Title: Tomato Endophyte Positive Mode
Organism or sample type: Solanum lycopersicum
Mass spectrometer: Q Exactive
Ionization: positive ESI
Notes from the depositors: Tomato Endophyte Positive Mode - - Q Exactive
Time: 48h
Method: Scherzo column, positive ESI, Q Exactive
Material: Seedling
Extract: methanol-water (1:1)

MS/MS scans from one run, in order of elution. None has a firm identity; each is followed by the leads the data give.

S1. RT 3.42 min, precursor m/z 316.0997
strong (>30%): 316.1000 [C11H19NNaO8+ (precursor)]
medium (5-30%): 226.0686 [C8H13NNaO5+] 244.0791 [C8H15NNaO6+] 112.1120 [C7H14N+] 129.1385 84.0808 [C5H10N+] 170.1541 298.0859
weak (<5%): 208.0581 [C8H11NNaO4+] 241.2268 83.0106 [C2H4NaO2+] 113.1149 148.0368 [C6H7NNaO2+] 130.1426 70.0654 [C4H8N+] 113.0207 [C3H6NaO3+] 102.0913 [C5H12NO+] 72.0809 [C4H10N+] 130.1221 97.0280 96.0011 95.0859
Call: Likely N-Acetylmuramic Acid, CC(=O)NC1C(O)OC(CO)C(O)C1OC(C)C(=O)O (C11H19NO8, [M+Na]+). Class: Organooxygen compounds. (p = 0.79).
Possible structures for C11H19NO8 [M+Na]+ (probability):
- N-Acetylmuramic Acid, CC(=O)NC1C(O)OC(CO)C(O)C1OC(C)C(=O)O 88%
- none of these 12%

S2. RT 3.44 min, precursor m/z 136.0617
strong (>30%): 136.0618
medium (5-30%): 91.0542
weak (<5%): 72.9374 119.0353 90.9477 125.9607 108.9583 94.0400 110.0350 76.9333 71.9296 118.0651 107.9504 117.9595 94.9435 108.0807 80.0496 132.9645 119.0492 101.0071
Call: Tentative composition C5H6N5+. A better scan would help confirm this.

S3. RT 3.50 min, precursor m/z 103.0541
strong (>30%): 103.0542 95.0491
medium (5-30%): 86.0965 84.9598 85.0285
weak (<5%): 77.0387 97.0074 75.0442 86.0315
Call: By mass alone: 77.0387 C6H5+. No formula scored well. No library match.

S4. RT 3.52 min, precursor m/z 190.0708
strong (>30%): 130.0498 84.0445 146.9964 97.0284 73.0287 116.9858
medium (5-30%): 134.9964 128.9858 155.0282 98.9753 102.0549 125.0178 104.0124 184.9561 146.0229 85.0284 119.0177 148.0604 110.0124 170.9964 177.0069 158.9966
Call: [M+H]+ of C7H11NO5; best candidate, uncertain: N-acetyl-dl-glutamic acid, CC(=O)NC(CCC(=O)O)C(=O)O. Much of the strong signal is not assigned to this ion.

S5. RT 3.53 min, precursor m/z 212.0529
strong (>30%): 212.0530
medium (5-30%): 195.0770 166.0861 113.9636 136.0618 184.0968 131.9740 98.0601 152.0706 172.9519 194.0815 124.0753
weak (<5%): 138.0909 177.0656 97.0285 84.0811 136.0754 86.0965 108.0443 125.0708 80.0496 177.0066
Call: Tentative composition C7H11NNaO5+. Another ion of the same compound would help confirm this.

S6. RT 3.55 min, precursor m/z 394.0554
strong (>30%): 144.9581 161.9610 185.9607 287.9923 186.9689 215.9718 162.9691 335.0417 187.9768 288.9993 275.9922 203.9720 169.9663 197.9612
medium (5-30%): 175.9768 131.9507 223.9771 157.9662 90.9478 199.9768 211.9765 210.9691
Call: Reads as inorganic or metal-containing ion. (p = 0.80)

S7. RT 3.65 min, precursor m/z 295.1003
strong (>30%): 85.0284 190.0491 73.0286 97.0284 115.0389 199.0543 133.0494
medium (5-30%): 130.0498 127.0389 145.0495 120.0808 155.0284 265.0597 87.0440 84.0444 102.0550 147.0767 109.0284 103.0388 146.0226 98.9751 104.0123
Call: By mass alone: 147.0767 C5H11N2O3+, 145.0495 C6H9O4+, 130.0498 C5H8NO3+, 127.0389 C6H7O3+, 115.0389 C5H7O3+, 109.0284 C6H5O2+, 103.0388 C4H7O3+, 102.0550 C4H8NO2+, 97.0284 C5H5O2+, 87.0440 C4H7O2+, 85.0284 C4H5O2+, 84.0444 C4H6NO+, 73.0286 C3H5O2+. No formula scored well. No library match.

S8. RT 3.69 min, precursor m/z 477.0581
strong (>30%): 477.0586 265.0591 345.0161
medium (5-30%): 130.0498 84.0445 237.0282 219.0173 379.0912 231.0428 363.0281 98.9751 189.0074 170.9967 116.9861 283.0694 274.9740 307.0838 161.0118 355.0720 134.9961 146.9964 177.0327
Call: Mass differences fit C5H8O4 to 345.0161. By mass alone: 130.0498 C5H8NO3+, 84.0445 C4H6NO+. Commonly read as 84.0445 (glutamate or glutamine fragment), though other structures fit. No formula scored well. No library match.

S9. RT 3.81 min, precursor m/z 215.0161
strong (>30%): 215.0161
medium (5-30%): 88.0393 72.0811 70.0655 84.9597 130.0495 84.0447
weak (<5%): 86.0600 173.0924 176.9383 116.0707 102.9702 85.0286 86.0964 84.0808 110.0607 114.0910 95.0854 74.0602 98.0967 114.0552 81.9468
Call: Reads as inorganic or metal-containing ion. A better scan would help confirm this. (p = 0.78)

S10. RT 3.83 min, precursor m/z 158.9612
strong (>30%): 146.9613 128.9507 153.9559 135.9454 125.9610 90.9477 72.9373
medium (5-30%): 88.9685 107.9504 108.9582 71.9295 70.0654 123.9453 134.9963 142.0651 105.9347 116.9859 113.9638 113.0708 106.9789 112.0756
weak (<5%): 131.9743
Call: Reads as inorganic or metal-containing ion. (p = 0.80)

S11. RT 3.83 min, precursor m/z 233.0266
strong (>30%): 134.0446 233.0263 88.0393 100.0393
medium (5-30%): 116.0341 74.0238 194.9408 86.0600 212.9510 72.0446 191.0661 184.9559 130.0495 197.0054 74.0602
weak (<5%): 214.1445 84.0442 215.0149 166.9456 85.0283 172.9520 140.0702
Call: The ion is C6H10NaO8+. A better scan would help confirm this. Much of the strong signal is not assigned to this ion.

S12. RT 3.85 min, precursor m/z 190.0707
strong (>30%): 154.0499 [C7H8NO3+] 86.0601 [C4H8NO+] 130.0499 [C5H8NO3+]
medium (5-30%): 126.0550 [C6H8NO2+] 102.0550 [C4H8NO2+] 98.0600 [C5H8NO+] 172.0968 144.1019 84.0443 [C4H6NO+] 88.0757 [C4H10NO+]
weak (<5%): 87.0442 [C4H7O2+] 130.0862 144.0657 [C6H10NO3+] 84.0808 190.0706 [C7H12NO5+ (precursor)] 130.1230 112.0391 100.0393 85.0650 148.0605 146.0445 90.0550
Call: C7H12NO5+; most likely C7H11NO5 as [M+H]+. No structure assigned. Class: Carboxylic acids and derivatives. (p = 0.85).
Possible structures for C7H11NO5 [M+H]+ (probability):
- 4-[(2-carboxyacetyl)amino]butanoic acid, O=C(O)CCCNC(=O)CC(=O)O (in silico) 16%
- O=C(O)CCCNC(=O)C(=O)CO (in silico) 3%
- none of these 81%

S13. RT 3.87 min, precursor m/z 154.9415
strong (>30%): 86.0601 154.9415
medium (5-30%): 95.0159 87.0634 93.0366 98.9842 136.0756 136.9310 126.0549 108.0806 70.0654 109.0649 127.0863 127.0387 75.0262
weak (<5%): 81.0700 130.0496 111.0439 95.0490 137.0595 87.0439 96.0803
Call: Mass differences fit H2O to 136.9310. No formula scored well. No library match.

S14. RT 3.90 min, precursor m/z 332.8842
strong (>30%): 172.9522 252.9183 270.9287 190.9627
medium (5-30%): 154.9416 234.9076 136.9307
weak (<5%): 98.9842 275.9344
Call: Reads as inorganic or metal-containing ion. (p = 0.80)

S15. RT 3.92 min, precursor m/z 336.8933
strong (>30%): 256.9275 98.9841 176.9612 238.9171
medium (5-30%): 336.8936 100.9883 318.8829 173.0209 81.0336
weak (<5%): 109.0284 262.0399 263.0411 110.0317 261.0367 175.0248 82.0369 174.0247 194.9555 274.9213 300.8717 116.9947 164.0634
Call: Reads as inorganic or metal-containing ion. (p = 0.80)

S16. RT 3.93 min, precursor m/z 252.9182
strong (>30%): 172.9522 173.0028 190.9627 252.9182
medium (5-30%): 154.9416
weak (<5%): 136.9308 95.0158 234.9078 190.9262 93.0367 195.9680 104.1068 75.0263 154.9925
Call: Reads as inorganic or metal-containing ion. (p = 0.80)

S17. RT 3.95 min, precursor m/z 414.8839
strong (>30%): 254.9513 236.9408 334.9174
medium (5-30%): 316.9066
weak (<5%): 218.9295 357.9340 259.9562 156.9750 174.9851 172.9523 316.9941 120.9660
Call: Reads as inorganic or metal-containing ion. (p = 0.80)

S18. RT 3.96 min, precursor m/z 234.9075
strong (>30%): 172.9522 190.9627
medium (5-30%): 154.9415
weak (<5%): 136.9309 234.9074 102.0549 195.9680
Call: Reads as inorganic or metal-containing ion. (p = 0.80)

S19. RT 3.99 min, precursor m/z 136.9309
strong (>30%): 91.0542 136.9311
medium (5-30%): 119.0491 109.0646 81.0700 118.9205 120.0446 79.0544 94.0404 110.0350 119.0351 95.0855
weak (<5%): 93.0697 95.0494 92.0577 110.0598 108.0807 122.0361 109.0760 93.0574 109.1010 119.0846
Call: Mass differences fit H2O to 118.9205. No formula scored well. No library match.

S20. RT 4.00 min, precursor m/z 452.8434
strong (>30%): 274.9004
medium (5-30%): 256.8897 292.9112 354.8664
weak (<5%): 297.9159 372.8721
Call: Reads as inorganic or metal-containing ion. (p = 0.80)

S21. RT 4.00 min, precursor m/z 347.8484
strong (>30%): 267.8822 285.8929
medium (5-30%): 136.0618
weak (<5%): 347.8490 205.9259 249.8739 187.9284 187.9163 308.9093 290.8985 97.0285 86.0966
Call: Reads as inorganic or metal-containing ion. (p = 0.80)

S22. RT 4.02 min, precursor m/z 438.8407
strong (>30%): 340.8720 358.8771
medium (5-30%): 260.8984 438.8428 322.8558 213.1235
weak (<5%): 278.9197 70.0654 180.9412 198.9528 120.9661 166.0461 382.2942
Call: Reads as inorganic or metal-containing ion. (p = 0.80)
